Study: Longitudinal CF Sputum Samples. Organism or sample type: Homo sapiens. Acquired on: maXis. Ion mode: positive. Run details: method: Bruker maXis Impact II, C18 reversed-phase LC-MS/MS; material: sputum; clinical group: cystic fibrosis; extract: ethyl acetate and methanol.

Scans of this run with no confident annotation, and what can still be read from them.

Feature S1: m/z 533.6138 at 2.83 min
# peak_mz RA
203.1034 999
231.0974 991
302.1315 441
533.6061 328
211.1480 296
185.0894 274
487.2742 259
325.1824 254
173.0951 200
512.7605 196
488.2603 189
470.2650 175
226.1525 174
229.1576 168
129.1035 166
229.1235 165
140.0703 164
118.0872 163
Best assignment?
Not annotated.

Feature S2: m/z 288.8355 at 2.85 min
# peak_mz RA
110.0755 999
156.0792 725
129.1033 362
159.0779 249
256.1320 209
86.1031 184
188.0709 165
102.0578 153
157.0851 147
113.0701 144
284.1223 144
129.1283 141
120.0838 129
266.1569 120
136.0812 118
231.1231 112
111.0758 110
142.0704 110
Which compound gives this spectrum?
Not annotated.

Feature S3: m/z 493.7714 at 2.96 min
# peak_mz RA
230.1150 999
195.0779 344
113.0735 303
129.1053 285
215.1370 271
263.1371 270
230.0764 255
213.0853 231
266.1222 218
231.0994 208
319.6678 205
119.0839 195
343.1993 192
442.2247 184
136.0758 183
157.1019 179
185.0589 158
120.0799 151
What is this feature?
Low-mass fragments fit 136.0758 C8H10NO+, 120.0799 C8H10N+. Often a marker: 136.0758 (tyrosine immonium), 120.0799 (phenylalanine immonium); isomers are possible.
